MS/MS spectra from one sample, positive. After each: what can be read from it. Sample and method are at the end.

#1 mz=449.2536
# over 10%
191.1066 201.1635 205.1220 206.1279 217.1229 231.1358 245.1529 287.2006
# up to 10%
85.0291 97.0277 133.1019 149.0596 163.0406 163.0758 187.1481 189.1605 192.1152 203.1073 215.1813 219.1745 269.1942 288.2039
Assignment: Tentative composition C25H37O7+. (p = 0.85). Elutes at 6.1 min.
Fragment ions: 85.0291 = C4H5O2+; 97.0277 = C5H5O2+; 133.1019 = C10H13+; 149.0596 = C9H9O2+; 163.0758 = C10H11O2+; 187.1481 = C14H19+; 191.1066 = C12H15O2+; 201.1635 = C15H21+; 203.1073 = C13H15O2+; 205.1220 = C13H17O2+; 217.1229 = C14H17O2+; 219.1745 = C15H23O+; 245.1529 = C16H21O2+; 287.2006 = C19H27O2+

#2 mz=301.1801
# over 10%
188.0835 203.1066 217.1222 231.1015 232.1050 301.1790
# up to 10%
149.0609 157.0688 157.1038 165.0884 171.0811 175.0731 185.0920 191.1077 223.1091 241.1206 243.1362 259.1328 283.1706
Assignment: Tentative composition C19H25O3+. (p = 0.68). Elutes at 6.4 min.
Fragment ions: 188.0835 = C12H12O2+•; 203.1066 = C13H15O2+ (C6H10O lost); 217.1222 = C14H17O2+ (C5H8O lost); 231.1015 = C14H15O3+ (C5H10 lost); 259.1328 = C16H19O3+ (C3H6 lost); 301.1790 = precursor

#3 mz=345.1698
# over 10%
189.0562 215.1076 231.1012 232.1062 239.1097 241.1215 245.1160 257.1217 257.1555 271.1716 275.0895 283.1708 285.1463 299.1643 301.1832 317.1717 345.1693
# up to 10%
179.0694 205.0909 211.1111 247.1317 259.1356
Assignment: Losses from the precursor: CH2O2 to 299.1643. Formula: undetermined. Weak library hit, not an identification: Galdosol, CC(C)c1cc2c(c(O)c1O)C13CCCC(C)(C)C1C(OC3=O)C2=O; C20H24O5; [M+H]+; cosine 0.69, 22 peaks. Elutes at 6.5 min.

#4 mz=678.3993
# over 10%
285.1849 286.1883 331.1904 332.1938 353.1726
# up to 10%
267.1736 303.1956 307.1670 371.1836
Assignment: Tentative composition C40H56NO8+. Another ion of the same compound would help confirm this. (p = 0.70). Elutes at 6.7 min.
Fragment ions: 267.1736 = C19H23O+; 285.1849 = C19H25O2+; 303.1956 = C19H27O3+; 331.1904 = C20H27O4+

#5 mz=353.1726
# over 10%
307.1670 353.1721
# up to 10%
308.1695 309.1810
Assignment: Ion C20H26NaO4+, likely [M+Na]+ of C20H26O4; structure open. (p = 0.79). Elutes at 6.8 min.
Fragment ions: 307.1670 = C19H24NaO2+ (CH2O2 lost); 353.1721 = precursor

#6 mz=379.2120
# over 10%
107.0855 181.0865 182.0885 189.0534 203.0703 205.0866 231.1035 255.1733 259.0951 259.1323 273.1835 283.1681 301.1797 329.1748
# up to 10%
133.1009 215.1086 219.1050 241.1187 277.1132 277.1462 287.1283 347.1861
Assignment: Tentative composition C21H31O6+. (p = 0.54). Elutes at 6.8 min.
Fragment ions: 107.0855 = C8H11+; 133.1009 = C10H13+; 181.0865 = C10H13O3+; 203.0703 = C12H11O3+; 205.0866 = C12H13O3+; 255.1733 = C18H23O+; 259.1323 = C16H19O3+; 283.1681 = C19H23O2+ (C2H8O4 lost); 301.1797 = C19H25O3+ (C2H6O3 lost); 329.1748 = C20H25O4+ (CH6O2 lost); 347.1861 = C20H27O5+ (CH4O lost)

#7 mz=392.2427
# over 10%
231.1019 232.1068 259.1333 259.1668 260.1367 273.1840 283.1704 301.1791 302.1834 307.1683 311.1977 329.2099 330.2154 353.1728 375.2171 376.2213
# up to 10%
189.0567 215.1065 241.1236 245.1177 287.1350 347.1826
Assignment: Tentative composition C22H34NO5+. (p = 0.90). Elutes at 6.9 min.
Fragment ions: 215.1065 = C14H15O2+; 231.1019 = C14H15O3+; 245.1177 = C15H17O3+; 259.1333 = C16H19O3+; 273.1840 = C18H25O2+; 301.1791 = C19H25O3+ (C3H9NO2 lost); 307.1683 = C21H23O2+ (CH11NO3 lost); 329.2099 = C21H29O3+ (CH5NO2 lost); 375.2171 = C22H31O5+ (NH3 lost)

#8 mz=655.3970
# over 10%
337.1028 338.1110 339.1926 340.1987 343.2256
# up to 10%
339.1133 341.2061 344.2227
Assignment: Tentative composition C40H56NaO6+. (p = 0.66). Elutes at 7.1 min.
Fragment ions: 339.1926 = C20H28NaO3+

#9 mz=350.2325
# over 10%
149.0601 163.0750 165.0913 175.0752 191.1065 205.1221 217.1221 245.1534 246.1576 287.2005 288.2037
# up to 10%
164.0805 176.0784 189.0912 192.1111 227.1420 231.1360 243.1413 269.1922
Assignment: Tentatively Carnosic acid, CC(C)c1cc2c(c(O)c1O)C1(C(=O)O)CCCC(C)(C)C1CC2 (C20H28O4, [M+NH4]+). Likely class: Prenol lipids. (p = 0.69). Elutes at 7.2 min.
Fragment ions: 149.0601 = C9H9O2+; 163.0750 = C10H11O2+; 165.0913 = C10H13O2+; 175.0752 = C11H11O2+; 189.0912 = C12H13O2+; 191.1065 = C12H15O2+; 205.1221 = C13H17O2+; 217.1221 = C14H17O2+; 245.1534 = C16H21O2+; 287.2005 = C19H27O2+ (CH5NO2 lost)
Possible structures for C20H28O4 [M+NH4]+ (probability): Carnosic acid, CC(C)c1cc2c(c(O)c1O)C1(C(=O)O)CCCC(C)(C)C1CC2, p=69%; CC(C)c1cc(O)c2c(c1O)CCC1C(C)(C)CCCC21C(=O)O, p=7%; CC(C)c1cc2c(c(O)c1O)C1(OC=O)CCCC(C)(C)C1CC2, p=5%; not listed, p=19%

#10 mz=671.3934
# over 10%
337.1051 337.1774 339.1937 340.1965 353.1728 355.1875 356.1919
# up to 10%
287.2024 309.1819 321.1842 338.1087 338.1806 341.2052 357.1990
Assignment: Ion C40H56NaO7+, likely [M+Na]+ of C40H56O7; structure open. (p = 0.71). Elutes at 7.3 min.
Fragment ions: 309.1819 = C19H26NaO2+; 321.1842 = C22H25O2+; 337.1051 = C18H18NaO5+; 337.1774 = C20H26NaO3+; 339.1937 = C20H28NaO3+; 353.1728 = C20H26NaO4+; 355.1875 = C20H28NaO4+

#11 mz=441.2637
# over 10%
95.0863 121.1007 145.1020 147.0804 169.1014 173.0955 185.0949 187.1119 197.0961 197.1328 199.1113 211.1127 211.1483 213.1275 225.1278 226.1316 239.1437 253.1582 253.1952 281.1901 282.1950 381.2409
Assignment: Ion C27H37O5+, likely [M+H]+ of C27H36O5; structure open. (p = 0.72). Elutes at 7.4 min.
Fragment ions: 95.0863 = C7H11+; 121.1007 = C9H13+; 145.1020 = C11H13+; 147.0804 = C10H11O+; 169.1014 = C13H13+; 173.0955 = C12H13O+; 187.1119 = C13H15O+; 197.0961 = C14H13O+; 197.1328 = C15H17+; 199.1113 = C14H15O+; 211.1127 = C15H15O+; 211.1483 = C16H19+; 213.1275 = C15H17O+; 225.1278 = C16H17O+; 239.1437 = C17H19O+; 253.1582 = C18H21O+; 253.1952 = C19H25+; 281.1901 = C20H25O+; 381.2409 = C25H33O3+ (C2H4O2 lost)

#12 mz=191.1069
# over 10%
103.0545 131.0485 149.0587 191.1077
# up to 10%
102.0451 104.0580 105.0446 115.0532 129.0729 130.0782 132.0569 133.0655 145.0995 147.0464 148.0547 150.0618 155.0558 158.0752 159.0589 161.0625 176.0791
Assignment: Tentative composition C12H15O2+. The call may need more than this one scan. (p = 0.82). Elutes at 7.5 min.
Fragment ions: 103.0545 = C8H7+ (C4H8O2 lost); 131.0485 = C9H7O+ (C3H8O lost); 191.1077 = precursor
Possible structures for C12H14O2 [M+H]+ (probability): Propyl cinnamate, CCCOC(=O)C=Cc1ccccc1, p=32%; Isopropyl cinnamate, CC(C)OC(=O)C=Cc1ccccc1, p=14%; not listed, p=54%

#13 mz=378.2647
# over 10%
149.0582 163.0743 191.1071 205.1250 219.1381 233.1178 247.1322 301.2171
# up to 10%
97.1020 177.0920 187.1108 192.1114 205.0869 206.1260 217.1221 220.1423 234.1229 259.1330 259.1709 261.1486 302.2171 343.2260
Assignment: Ion C22H36NO4+, likely [M+NH4]+ of C22H32O4; structure open. (p = 0.77). Elutes at 7.7 min.
Fragment ions: 97.1020 = C7H13+; 187.1108 = C13H15O+; 191.1071 = C12H15O2+; 217.1221 = C14H17O2+; 219.1381 = C14H19O2+; 233.1178 = C14H17O3+; 247.1322 = C15H19O3+; 261.1486 = C16H21O3+; 301.2171 = C20H29O2+ (C2H7NO2 lost); 343.2260 = C22H31O3+ (H2O + NH3 lost)

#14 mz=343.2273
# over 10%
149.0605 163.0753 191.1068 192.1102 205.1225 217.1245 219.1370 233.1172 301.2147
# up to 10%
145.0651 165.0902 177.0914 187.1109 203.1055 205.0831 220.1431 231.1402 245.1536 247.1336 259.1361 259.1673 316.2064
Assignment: Ion C22H31O3+, likely [M+H]+ of C22H30O3; structure open. (p = 0.82). Elutes at 7.7 min.
Fragment ions: 145.0651 = C10H9O+; 149.0605 = C9H9O2+; 163.0753 = C10H11O2+; 177.0914 = C11H13O2+; 187.1109 = C13H15O+; 191.1068 = C12H15O2+; 205.1225 = C13H17O2+; 219.1370 = C14H19O2+; 233.1172 = C14H17O3+; 245.1536 = C16H21O2+ (C6H10O lost); 247.1336 = C15H19O3+ (C7H12 lost)

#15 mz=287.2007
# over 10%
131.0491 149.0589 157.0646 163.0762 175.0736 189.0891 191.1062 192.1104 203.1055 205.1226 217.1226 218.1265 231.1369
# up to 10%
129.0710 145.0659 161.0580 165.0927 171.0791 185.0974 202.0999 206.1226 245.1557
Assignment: Ion formula C19H27O2+; adduct and structure open. A better scan would help confirm this. (p = 0.98). Elutes at 8.0 min.
Fragment ions: 131.0491 = C9H7O+; 149.0589 = C9H9O2+; 157.0646 = C11H9O+; 163.0762 = C10H11O2+; 191.1062 = C12H15O2+ (C7H12 lost); 205.1226 = C13H17O2+ (C6H10 lost); 217.1226 = C14H17O2+ (C5H10 lost)

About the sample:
Source given for the study: food metagenome
Mass spectrometer: maXis
Setting: food
Extract: ethanol
Food type: Rosemary
Method: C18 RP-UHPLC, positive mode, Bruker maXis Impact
Material: rosemary
Dataset: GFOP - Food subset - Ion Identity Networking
